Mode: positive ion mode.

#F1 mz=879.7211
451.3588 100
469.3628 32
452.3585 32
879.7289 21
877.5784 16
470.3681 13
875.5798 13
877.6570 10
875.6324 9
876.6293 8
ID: Tentative composition C58H96NaO4+. A better scan would help confirm this. Elutes at 8.4 min.

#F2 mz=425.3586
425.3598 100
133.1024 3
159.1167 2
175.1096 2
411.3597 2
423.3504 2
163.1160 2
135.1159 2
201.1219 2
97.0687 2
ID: Tentative composition C24H50NaO4+. This ion alone may not settle the call. Elutes at 8.4 min.

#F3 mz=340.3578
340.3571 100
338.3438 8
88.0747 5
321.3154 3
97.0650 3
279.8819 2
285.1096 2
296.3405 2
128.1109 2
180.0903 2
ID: Ion formula C22H46NO+; adduct and structure open. A better scan would help confirm this. Elutes at 8.4 min.

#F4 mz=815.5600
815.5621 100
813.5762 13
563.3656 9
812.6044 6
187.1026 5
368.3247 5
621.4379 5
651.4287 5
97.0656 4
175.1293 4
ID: Tentative composition C42H82NNaO10P+. The selected precursor is its M+1 isotope peak. Elutes at 8.5 min.

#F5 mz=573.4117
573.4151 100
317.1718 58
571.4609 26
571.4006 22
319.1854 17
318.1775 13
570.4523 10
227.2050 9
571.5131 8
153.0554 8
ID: Tentative composition C35H57O6+. A better scan would help confirm this. Elutes at 8.5 min.

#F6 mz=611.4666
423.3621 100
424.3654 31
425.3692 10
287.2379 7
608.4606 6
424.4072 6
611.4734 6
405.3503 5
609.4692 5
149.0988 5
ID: C39H63O5+; most likely C39H62O5 as [M+H]+. No structure assigned. Class: Prenol lipids. A better scan would help confirm this. (p = 0.81). Elutes at 8.5 min.
Peaks: m/z 405.3503 C30H45+; m/z 423.3621 C30H47O+ (loss of C9H16O4)

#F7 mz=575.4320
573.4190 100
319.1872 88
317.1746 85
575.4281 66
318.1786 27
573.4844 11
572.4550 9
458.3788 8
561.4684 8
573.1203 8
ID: Tentative composition C35H59O6+. A better scan would help confirm this. Elutes at 8.6 min.

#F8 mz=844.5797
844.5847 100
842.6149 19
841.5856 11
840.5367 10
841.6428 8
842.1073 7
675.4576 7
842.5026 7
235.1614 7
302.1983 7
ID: Tentative composition C47H84NNaO8P+. This ion alone may not settle the call. Elutes at 8.6 min.

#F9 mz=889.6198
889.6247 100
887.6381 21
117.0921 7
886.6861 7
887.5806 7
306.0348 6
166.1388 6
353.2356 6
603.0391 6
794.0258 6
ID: Tentative composition C46H90NaO14+. A better scan would help confirm this. Elutes at 8.7 min.

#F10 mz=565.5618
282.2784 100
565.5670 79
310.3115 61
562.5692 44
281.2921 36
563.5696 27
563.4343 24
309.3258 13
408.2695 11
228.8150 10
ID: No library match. No confident formula. Elutes at 8.7 min.

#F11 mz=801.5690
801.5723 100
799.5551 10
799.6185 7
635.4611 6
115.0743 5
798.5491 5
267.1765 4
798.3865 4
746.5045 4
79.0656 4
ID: Tentative composition C42H82NaO12+. A better scan would help confirm this. Elutes at 8.7 min.

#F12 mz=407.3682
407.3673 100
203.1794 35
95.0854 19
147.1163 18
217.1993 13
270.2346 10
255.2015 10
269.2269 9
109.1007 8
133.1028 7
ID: Ion formula C30H47+; adduct and structure open. A better scan would help confirm this. Elutes at 8.7 min.

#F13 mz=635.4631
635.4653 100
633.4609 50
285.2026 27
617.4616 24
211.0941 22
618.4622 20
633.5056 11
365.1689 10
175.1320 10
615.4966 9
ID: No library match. No confident formula. Elutes at 8.8 min.

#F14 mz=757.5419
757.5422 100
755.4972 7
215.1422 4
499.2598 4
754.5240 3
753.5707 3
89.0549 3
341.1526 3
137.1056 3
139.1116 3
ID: Tentative composition C40H78NaO11+. This ion alone may not settle the call. Elutes at 8.8 min.

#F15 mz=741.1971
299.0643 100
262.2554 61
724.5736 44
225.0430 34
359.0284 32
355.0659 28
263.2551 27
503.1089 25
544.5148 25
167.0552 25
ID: Likely siloxane background ion. A better scan would help confirm this. (p = 0.93). Elutes at 8.8 min.

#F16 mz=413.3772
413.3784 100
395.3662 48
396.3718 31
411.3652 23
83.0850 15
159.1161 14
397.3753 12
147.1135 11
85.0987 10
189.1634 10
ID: Ion formula C29H49O+; adduct and structure open. Elutes at 8.9 min.

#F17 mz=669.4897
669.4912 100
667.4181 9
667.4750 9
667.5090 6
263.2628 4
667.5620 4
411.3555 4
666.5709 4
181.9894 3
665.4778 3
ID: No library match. No confident formula. Elutes at 8.9 min.

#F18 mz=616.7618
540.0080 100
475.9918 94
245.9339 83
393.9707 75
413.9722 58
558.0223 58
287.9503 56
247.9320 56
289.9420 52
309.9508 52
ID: Likely inorganic or metal-containing ion. (p = 0.80). Elutes at 8.9 min.

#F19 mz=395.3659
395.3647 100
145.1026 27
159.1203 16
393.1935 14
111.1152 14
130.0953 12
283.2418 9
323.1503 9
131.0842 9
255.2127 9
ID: Ion formula C29H47+; adduct and structure open. A better scan would help confirm this. Elutes at 8.9 min.

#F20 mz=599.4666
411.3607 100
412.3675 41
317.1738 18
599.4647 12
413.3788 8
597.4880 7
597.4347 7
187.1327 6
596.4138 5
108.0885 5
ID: Tentative composition C38H63O5+. (p = 0.55). Elutes at 9.0 min.
Peaks: m/z 187.1327 C10H19O3+; m/z 317.1738 C19H25O4+; m/z 411.3607 C29H47O+ (loss of C9H16O4); m/z 412.3675 C29H48O+•; m/z 413.3788 C29H49O+ (loss of C9H14O4); m/z 599.4647 C38H63O5+ precursor

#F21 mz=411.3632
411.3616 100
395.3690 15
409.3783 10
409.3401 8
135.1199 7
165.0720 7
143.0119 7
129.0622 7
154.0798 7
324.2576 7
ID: Tentative composition C29H47O+. A better scan would help confirm this. Elutes at 9.0 min.

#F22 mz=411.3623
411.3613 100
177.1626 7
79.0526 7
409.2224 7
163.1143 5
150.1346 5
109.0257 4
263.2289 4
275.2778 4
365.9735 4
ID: Tentative composition C29H47O+. Elutes at 9.5 min.

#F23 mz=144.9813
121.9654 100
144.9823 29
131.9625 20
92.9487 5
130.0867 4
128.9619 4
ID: Likely inorganic or metal-containing ion. (p = 0.80). Elutes at 9.9 min.

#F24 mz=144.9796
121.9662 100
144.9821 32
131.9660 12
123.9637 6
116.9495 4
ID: Likely inorganic or metal-containing ion. (p = 0.80). Elutes at 9.9 min.

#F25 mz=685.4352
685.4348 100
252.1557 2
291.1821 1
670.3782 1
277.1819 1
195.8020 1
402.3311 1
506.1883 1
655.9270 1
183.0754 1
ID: Ion formula C42H63NaO4P+; adduct and structure open. This ion alone may not settle the call. Elutes at 10.0 min.

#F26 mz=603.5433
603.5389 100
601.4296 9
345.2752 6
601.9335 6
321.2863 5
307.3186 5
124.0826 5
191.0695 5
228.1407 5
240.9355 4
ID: Tentative composition C36H72N2NaO3+. This ion alone may not settle the call. Elutes at 10.0 min.

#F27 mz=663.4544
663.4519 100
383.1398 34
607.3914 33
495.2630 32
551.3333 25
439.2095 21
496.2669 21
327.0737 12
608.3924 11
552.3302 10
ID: Ion formula C42H64O4P+; adduct and structure open. A better scan would help confirm this. Elutes at 10.0 min.

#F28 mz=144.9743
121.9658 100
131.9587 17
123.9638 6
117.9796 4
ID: Likely inorganic or metal-containing ion. (p = 0.80). Elutes at 10.1 min.

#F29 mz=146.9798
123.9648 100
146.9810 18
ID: Likely inorganic or metal-containing ion. (p = 0.65). Elutes at 10.1 min.

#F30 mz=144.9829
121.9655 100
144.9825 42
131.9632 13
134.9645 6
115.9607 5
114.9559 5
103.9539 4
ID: Likely inorganic or metal-containing ion. (p = 0.80). Elutes at 10.2 min.

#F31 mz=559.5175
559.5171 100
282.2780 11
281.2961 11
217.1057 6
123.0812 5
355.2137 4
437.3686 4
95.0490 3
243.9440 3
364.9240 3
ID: Tentative composition C34H68N2NaO2+. This ion alone may not settle the call. Elutes at 10.3 min.

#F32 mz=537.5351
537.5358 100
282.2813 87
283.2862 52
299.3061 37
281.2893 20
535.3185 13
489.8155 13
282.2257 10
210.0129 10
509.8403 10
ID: Tentative composition C34H69N2O2+. Elutes at 10.3 min.

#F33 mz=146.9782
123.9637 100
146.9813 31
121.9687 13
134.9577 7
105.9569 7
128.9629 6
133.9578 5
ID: Likely inorganic or metal-containing ion. (p = 0.80). Elutes at 10.4 min.
